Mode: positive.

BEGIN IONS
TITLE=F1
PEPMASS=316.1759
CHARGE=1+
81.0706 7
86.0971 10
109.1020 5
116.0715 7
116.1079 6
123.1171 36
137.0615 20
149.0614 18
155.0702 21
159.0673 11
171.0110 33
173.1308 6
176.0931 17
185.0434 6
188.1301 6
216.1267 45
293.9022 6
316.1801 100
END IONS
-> By mass alone: 123.1171 C9H15+, 116.0715 C5H10NO2+, 109.1020 C8H13+, 86.0971 C5H12N+, 81.0706 C6H9+. No formula scored well. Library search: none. RT 90 s.

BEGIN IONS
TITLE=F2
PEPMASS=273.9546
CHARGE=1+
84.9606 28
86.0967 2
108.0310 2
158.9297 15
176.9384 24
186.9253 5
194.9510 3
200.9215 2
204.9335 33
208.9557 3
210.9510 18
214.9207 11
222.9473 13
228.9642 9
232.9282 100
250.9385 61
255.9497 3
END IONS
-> Reads as inorganic or metal-containing ion. (p = 0.80). RT 90 s.

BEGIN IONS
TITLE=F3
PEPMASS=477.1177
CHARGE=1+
105.0766 2
109.0532 3
124.0406 4
140.0697 2
149.0613 3
153.0016 2
162.0206 3
165.0558 3
169.0212 3
170.0290 8 C3H8NO7+
180.0171 2
180.0315 13
225.9962 5
226.0171 100 C9H8NO4S+
227.0241 13
297.0569 4
315.0648 26 C12H15N2O6S+
316.0720 3
END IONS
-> C18H25N2O11S+; most likely C18H24N2O11S as [M+H]+. No structure assigned. (p = 0.73). RT 91 s.

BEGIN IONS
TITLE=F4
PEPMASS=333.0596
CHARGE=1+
85.0297 4
88.0232 3
116.8415 3
119.0503 7
123.0077 35
141.0190 10 C6H5O4+
147.0442 100 C9H7O2+
148.0490 6
169.0134 71 C7H5O5+
170.0185 5
286.0954 4
END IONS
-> C16H13O8+; most likely C16H12O8 as [M+H]+. No structure assigned. (p = 0.83). RT 91 s.
Structure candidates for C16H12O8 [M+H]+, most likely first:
  O=C(O)C=Cc1ccc(OC(=O)c2cc(O)c(O)c(O)c2O)cc1 (in silico): 17%
  other: 83%

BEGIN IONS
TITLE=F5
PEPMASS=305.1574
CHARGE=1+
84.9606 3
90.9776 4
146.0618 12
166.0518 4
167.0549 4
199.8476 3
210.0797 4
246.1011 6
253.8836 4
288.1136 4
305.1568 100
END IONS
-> The ion is C12H26NaO7+. Another ion of the same compound would help confirm this. RT 93 s.

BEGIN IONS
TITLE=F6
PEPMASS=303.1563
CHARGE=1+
123.0455 4
138.0567 4
166.0500 100 C8H8NO3+
166.0889 4
167.0537 12
END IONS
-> Tentative composition C13H23N2O6+. A better scan would help confirm this. (p = 0.70). RT 95 s.

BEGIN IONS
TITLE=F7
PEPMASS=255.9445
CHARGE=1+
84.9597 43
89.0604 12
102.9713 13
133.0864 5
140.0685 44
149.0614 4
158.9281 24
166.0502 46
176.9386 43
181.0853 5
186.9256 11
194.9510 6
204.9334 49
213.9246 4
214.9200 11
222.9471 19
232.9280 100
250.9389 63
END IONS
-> Reads as inorganic or metal-containing ion. (p = 0.80). RT 96 s.

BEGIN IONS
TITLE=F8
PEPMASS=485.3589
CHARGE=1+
84.0816 5 C5H10N+ tetrahydropyridinium (piperidine type)
102.0914 100 C5H12NO+
103.0954 3
123.1174 6 C9H15+
271.2285 3
302.0549 3
302.1989 7
393.9801 4
485.3593 79 precursor
END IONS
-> [M+H]+ of C26H48N2O6, probably CC1(C)CC(OC(=O)CCC(=O)OC2CC(C)(C)N(CCO)C(C)(C)C2)CC(C)(C)N1CCO. Class: Piperidines. (p = 0.71). RT 96 s.
Structure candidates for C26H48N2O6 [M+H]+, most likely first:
  CC1(C)CC(OC(=O)CCC(=O)OC2CC(C)(C)N(CCO)C(C)(C)C2)CC(C)(C)N1CCO: 71%
  CCON1C(C)(C)CC(OC(=O)CCC(=O)OC2CC(C)(C)N(OCC)C(C)(C)C2)CC1(C)C: 4%
  other: 25%

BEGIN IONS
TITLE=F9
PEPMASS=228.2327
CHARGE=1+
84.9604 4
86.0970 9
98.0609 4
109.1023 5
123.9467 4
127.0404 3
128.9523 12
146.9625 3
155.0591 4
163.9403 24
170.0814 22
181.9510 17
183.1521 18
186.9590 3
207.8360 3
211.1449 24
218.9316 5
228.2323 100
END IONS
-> Tentative composition C14H30NO+. A better scan would help confirm this. Some main peaks are unassigned, so the spectrum may be mixed. RT 96 s.

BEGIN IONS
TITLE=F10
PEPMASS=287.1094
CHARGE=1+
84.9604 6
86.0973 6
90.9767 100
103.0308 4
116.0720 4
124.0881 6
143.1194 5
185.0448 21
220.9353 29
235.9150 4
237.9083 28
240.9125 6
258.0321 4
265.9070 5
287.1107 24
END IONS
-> Tentative composition C11H20NaO7+. A better scan would help confirm this. RT 98 s.

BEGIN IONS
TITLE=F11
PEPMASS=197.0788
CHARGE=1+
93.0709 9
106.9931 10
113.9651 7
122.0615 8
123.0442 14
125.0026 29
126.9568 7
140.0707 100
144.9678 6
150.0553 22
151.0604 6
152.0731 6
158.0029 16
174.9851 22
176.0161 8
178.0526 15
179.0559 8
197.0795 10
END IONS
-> Tentative composition C8H14NaO4+. This spectrum alone may not be enough to confirm it. Some main peaks are unassigned, so the spectrum may be mixed. RT 98 s.

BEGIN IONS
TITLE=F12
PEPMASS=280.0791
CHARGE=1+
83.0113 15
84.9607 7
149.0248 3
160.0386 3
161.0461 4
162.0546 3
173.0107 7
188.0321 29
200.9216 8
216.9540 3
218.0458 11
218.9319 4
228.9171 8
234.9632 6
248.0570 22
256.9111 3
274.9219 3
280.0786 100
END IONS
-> Tentative composition C11H15NNaO6+. A better scan would help confirm this. RT 98 s.

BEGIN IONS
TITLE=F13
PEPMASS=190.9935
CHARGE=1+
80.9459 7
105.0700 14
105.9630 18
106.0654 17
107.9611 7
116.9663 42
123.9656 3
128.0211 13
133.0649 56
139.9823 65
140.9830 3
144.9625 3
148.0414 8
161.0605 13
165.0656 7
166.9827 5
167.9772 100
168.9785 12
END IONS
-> Reads as inorganic or metal-containing ion. (p = 0.80). RT 99 s.

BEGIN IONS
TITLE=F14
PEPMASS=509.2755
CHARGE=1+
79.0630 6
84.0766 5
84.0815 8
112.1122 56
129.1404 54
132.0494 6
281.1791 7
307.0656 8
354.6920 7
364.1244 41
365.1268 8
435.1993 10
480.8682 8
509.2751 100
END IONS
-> The ion is C28H37N4O5+. A better scan would help confirm this. RT 99 s.

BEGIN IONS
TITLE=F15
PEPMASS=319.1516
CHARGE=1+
111.0554 3
132.0446 4
231.0766 10 C12H11N2O3+
233.1399 6 C12H17N4O+
259.1188 22 C13H15N4O2+
260.1225 4
277.1292 100 C13H17N4O3+
278.1320 19
284.1132 5 C14H14N5O2+
301.1397 2
302.1241 57 C14H16N5O3+
303.1268 12
319.1512 73 precursor
END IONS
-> Tentative composition C14H19N6O3+. (p = 0.77). RT 100 s.

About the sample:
Organism or sample type: Zea mays with Bacillus subtilis
Acquired on: Q-Exactive
Preparation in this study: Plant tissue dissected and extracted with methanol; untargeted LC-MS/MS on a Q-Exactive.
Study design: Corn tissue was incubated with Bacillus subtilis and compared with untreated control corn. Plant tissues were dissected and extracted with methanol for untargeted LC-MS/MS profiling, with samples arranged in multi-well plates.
Sample: treatment: Bacillus subtilis inoculation; extract: methanol; material: corn plant tissue
Title: Corn-Bacillus Interaction V
MassIVE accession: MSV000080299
